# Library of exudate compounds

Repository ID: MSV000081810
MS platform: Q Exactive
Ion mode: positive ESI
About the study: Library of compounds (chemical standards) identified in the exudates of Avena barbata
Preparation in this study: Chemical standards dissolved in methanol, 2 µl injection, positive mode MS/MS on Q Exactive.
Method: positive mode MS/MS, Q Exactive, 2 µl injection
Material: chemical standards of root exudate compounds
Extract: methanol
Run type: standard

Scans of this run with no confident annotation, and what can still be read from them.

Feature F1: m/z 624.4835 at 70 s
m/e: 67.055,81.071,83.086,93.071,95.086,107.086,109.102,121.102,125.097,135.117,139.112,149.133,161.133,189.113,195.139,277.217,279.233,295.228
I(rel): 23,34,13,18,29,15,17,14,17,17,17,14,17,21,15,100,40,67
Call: Small ions: 161.133 C12H17+, 149.133 C11H17+, 139.112 C9H15O+, 135.117 C10H15+, 125.097 C8H13O+, 121.102 C9H13+, 109.102 C8H13+, 107.086 C8H11+, 95.086 C7H11+, 93.071 C7H9+, 83.086 C6H11+, 81.071 C6H9+.

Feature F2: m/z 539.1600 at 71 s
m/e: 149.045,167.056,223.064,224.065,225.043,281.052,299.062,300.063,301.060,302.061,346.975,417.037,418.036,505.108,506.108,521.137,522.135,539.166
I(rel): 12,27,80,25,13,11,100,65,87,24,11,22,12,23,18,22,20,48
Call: Small ions: 149.045 C5H9O5+.

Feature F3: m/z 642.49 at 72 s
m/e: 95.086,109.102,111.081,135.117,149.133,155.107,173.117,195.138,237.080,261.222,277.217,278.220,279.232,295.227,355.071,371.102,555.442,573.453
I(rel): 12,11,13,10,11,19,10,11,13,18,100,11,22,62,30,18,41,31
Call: Small ions: 155.107 C9H15O2+, 149.133 C11H17+, 135.117 C10H15+, 111.081 C7H11O+, 109.102 C8H13+, 95.086 C7H11+.

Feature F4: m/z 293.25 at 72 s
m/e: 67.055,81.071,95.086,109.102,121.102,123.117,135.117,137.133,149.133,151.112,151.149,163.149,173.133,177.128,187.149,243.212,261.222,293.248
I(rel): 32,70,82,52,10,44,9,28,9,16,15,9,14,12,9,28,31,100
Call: Small ions: 163.149 C12H19+, 151.149 C11H19+, 151.112 C10H15O+, 149.133 C11H17+, 137.133 C10H17+, 123.117 C9H15+, 121.102 C9H13+, 109.102 C8H13+, 95.086 C7H11+.

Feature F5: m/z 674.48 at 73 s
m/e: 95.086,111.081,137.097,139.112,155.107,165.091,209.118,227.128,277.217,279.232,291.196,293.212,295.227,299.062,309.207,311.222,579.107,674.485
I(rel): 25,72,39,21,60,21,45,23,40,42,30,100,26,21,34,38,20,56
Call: Small ions: 155.107 C9H15O2+, 139.112 C9H15O+, 137.097 C9H13O+, 111.081 C7H11O+, 95.086 C7H11+.

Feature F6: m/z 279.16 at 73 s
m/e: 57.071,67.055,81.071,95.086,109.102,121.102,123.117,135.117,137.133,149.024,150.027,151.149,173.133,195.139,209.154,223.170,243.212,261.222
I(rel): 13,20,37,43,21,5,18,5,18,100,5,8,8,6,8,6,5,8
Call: Small ions: 173.133 C13H17+, 151.149 C11H19+, 137.133 C10H17+, 123.117 C9H15+, 109.102 C8H13+, 95.086 C7H11+.

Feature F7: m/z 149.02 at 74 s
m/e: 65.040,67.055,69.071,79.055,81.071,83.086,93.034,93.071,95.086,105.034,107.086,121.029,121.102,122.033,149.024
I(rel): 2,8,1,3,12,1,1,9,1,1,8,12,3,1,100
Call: Small ions: 93.034 C6H5O+.

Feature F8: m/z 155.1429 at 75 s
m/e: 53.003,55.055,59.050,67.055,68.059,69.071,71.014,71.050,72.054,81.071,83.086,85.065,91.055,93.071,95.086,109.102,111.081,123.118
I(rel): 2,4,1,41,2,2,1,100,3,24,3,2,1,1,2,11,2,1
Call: Small ions: 109.102 C8H13+, 81.071 C6H9+.

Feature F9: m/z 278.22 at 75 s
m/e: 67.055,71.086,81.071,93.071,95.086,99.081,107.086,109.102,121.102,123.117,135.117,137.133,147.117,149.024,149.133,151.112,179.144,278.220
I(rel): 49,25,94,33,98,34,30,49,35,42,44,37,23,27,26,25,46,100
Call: Small ions: 137.133 C10H17+, 123.117 C9H15+, 109.102 C8H13+, 99.081 C6H11O+, 95.086 C7H11+, 81.071 C6H9+.

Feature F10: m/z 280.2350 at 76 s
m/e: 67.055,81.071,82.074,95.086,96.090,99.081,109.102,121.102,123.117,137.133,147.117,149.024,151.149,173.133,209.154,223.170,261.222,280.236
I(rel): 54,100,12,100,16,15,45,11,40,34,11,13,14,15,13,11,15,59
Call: Small ions: 99.081 C6H11O+.

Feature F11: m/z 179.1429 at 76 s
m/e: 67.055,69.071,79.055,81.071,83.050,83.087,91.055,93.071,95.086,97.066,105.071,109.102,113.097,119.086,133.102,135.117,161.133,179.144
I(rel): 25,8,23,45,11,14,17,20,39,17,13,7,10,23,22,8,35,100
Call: Small ions: 161.133 C12H17+, 135.117 C10H15+, 133.102 C10H13+, 119.086 C9H11+, 113.097 C7H13O+, 109.102 C8H13+, 105.071 C8H9+, 97.066 C6H9O+, 95.086 C7H11+, 93.071 C7H9+, 91.055 C7H7+. Commonly read as 91.055 (benzyl or tropylium), though other structures fit.

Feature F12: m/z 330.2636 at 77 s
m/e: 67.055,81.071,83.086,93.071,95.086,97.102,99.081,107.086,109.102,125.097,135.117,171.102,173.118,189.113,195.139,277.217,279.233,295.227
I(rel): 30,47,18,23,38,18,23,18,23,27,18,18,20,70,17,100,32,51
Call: Small ions: 173.118 C9H17O3+, 171.102 C9H15O3+, 125.097 C8H13O+, 109.102 C8H13+, 107.086 C8H11+, 99.081 C6H11O+, 97.102 C7H13+, 95.086 C7H11+, 93.071 C7H9+, 83.086 C6H11+.

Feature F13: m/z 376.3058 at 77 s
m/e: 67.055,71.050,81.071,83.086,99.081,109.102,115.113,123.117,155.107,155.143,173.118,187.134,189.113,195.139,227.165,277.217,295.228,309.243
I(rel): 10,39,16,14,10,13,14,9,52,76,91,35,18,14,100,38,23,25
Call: Small ions: 173.118 C9H17O3+, 155.143 C10H19O+, 155.107 C9H15O2+, 123.117 C9H15+, 115.113 C7H15O+, 109.102 C8H13+, 99.081 C6H11O+, 83.086 C6H11+, 81.071 C6H9+.

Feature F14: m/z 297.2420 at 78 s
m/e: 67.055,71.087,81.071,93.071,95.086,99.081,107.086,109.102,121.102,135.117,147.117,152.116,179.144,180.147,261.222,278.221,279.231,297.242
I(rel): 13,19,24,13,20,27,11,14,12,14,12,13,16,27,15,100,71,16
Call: Small ions: 135.117 C10H15+, 121.102 C9H13+, 109.102 C8H13+, 107.086 C8H11+, 99.081 C6H11O+, 95.086 C7H11+, 93.071 C7H9+.

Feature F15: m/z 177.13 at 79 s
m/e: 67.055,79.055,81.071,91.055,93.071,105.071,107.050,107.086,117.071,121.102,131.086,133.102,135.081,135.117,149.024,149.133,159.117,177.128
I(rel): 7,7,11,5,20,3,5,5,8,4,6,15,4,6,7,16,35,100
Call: Small ions: 149.133 C11H17+, 131.086 C10H11+, 121.102 C9H13+, 117.071 C9H9+, 107.086 C8H11+, 107.050 C7H7O+, 105.071 C8H9+, 93.071 C7H9+, 91.055 C7H7+. Commonly read as 91.055 (benzyl or tropylium), though other structures fit.
